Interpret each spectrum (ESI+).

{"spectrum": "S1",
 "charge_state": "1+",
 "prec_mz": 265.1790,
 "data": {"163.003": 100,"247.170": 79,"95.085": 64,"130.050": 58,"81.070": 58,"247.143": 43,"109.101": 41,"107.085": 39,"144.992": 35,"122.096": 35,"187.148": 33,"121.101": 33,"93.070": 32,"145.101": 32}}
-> Fragment formulas: 247.170 C16H23O2+, 95.085 C7H11+. Ion formula C16H25O3+; adduct and structure open. Retention time: 236 s.

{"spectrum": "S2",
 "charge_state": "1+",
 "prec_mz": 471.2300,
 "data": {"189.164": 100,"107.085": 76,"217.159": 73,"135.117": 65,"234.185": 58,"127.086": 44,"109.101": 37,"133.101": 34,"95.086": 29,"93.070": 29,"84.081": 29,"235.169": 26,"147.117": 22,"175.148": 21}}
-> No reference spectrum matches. Tentative formulas, best first: C26H35N2O4S+ (score 0.21, explains 100%). Low-mass fragments fit 135.117 C10H15+, 109.101 C8H13+, 107.085 C8H11+. Retention time: 237 s.

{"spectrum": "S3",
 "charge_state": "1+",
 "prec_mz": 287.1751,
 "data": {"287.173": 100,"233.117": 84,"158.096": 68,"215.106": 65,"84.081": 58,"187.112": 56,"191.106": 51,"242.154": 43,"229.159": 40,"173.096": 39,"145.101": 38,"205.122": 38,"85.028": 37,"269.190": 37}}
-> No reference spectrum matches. No formula scored well. Precursor loses CH3NO to 242.154. Low-mass fragments fit 158.096 C11H12N+, 145.101 C11H13+, 84.081 C5H10N+. Retention time: 238 s.

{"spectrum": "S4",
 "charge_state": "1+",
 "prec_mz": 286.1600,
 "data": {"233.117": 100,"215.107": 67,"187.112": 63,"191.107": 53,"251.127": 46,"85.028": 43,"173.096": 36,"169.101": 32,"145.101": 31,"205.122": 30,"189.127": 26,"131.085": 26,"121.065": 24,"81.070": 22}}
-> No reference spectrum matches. No formula scored well. Low-mass fragments fit 121.065 C8H9O+, 85.028 C4H5O2+, 81.070 C6H9+. Retention time: 238 s.

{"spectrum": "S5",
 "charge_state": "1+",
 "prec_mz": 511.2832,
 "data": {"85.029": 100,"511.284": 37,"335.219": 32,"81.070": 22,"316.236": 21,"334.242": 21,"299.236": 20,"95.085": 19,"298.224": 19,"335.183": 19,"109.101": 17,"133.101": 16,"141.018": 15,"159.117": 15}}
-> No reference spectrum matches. No formula scored well. Low-mass fragments fit 95.085 C7H11+, 85.029 C4H5O2+, 81.070 C6H9+. Retention time: 240 s.

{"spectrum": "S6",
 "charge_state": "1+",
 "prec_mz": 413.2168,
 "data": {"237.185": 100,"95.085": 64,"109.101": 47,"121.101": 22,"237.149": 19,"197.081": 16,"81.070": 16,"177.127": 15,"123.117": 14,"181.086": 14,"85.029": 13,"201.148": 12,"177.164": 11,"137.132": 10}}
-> Fragment formulas: 237.185 C15H25O2+, 237.149 C14H21O3+, 197.081 C10H13O4+, 121.101 C9H13+, 109.101 C8H13+, 95.085 C7H11+. Likely formula C21H32O8 ([M+H]+, ion C21H33O8+). Retention time: 240 s.

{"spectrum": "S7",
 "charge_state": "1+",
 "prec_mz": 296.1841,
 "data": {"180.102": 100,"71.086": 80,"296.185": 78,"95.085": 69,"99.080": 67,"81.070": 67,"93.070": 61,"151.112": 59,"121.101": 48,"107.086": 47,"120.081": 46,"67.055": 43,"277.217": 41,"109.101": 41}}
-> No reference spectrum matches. Tentative formulas, best first: C16H26NO4+ (score 0.32, explains 92%). Low-mass fragments fit 99.080 C6H11O+, 95.085 C7H11+, 71.086 C5H11+. Retention time: 241 s.

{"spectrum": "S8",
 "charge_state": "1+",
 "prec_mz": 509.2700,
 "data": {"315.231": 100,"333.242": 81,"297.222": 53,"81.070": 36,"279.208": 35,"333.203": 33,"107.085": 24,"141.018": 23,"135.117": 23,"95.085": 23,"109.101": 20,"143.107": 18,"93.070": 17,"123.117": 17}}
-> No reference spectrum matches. Tentative formulas, best first: C22H41N2O11+ (score 0.39, explains 100%). Low-mass fragments fit 135.117 C10H15+, 107.085 C8H11+, 81.070 C6H9+. Retention time: 241 s.

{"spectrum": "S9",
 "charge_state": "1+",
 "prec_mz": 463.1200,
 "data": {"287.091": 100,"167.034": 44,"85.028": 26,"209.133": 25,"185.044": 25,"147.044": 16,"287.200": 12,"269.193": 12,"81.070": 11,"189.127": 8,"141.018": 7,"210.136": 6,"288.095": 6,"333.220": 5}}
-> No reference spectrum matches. Tentative formulas, best first: C17H23N2O13+ (score 0.30, explains 87%); C18H27N2O8S2+ (score 0.10, explains 87%). Low-mass fragments fit 141.018 C6H5O4+, 85.028 C4H5O2+, 81.070 C6H9+. Retention time: 242 s.

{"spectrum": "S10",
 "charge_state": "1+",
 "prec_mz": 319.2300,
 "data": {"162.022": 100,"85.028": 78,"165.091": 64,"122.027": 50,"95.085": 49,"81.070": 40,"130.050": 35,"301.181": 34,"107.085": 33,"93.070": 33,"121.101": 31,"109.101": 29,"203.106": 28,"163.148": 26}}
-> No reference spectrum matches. No formula scored well. Low-mass fragments fit 95.085 C7H11+, 85.028 C4H5O2+, 81.070 C6H9+. Retention time: 243 s.

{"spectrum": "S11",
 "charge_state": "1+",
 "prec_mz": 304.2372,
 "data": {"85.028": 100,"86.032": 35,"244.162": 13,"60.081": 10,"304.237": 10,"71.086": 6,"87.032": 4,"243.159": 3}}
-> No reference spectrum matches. No formula scored well. Low-mass fragments fit 85.028 C4H5O2+, 71.086 C5H11+, 60.081 C3H10N+. Retention time: 243 s.

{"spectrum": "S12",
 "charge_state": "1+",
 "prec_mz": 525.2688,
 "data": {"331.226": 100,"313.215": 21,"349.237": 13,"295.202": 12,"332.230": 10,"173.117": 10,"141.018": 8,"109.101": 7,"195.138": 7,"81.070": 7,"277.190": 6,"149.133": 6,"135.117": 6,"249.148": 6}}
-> Peaks explained: 349.237 C21H33O4+, 331.226 C21H31O3+, 313.215 C21H29O2+, 173.117 C9H17O3+, 141.018 C6H5O4+, 109.101 C8H13+. Likely formula C27H40O10 ([M+H]+, ion C27H41O10+). Retention time: 243 s.
Chance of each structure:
0.25 CC12CC(=O)C3C(CCC4CC(OC5OC(C(=O)O)C(O)C(O)C5O)CCC43C)C1CCC2C(=O)CO as [M+H]+
0.09 CC12CC(=O)C3C(CCC4CC(O)CCC43C)C1CCC2C(=O)COC1OC(C(=O)O)C(O)C(O)C1O as [M+H]+
0.05 Cortolone-3-glucuronide, CC12CC(OC3OC(C(=O)O)C(O)C(O)C3O)CCC1CCC1C2C(=O)CC2(C)C1CCC2(O)C(O)CO as [M+H-H2O]+
0.61 something else

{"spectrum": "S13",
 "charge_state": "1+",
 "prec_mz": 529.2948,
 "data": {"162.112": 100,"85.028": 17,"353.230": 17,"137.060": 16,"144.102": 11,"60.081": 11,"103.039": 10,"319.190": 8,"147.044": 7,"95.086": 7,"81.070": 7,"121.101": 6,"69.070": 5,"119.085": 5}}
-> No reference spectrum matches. Tentative formulas, best first: C26H45N2O7S+ (score 0.19, explains 100%). Low-mass fragments fit 162.112 C7H16NO3+, 144.102 C7H14NO2+, 85.028 C4H5O2+. Retention time: 243 s.

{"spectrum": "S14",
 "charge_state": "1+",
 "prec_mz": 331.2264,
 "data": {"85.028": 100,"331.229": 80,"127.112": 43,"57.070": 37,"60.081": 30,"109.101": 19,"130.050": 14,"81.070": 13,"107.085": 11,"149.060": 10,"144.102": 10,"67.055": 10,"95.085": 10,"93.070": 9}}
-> Main product ions: 127.112 C8H15O+, 109.101 C8H13+, 107.085 C8H11+, 85.028 C4H5O2+, 81.070 C6H9+, 57.070 C4H9+. Likely formula C21H30O3 ([M+H]+, ion C21H31O3+). Retention time: 244 s.
Chance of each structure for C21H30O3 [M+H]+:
0.40 Bezisterim, C#CC1(O)CCC2C3C(O)C=C4CC(O)CCC4(C)C3CCC21C
0.05 Dehydroepiandrosterone acetate, CC(=O)OC1CCC2(C)C(=CCC3C4CCC(=O)C4(C)CCC32)C1
0.04 Phomopsidin, CC=C(C)C1C(C)=CC2C(O)CCC(C)C2C1C=CC=CC(=O)O
0.51 something else

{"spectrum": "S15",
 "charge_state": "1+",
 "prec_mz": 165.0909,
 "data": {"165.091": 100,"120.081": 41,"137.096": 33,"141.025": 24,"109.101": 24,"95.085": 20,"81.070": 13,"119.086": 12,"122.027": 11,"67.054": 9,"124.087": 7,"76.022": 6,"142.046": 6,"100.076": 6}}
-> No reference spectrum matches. No formula scored well. Precursor loses CO to 137.096, CH2O2 to 119.086. Low-mass fragments fit 137.096 C9H13O+, 120.081 C8H10N+, 109.101 C8H13+. Retention time: 244 s.

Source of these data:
Source: Homo sapiens
Mass spectrometer: Q Exactive
Preparation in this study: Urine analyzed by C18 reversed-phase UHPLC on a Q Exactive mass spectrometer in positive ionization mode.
Material: urine
Clinical group: healthy
Method: C18 RP-UHPLC positive mode, Q Exactive
Data set: SEED Grants - - Urine
MassIVE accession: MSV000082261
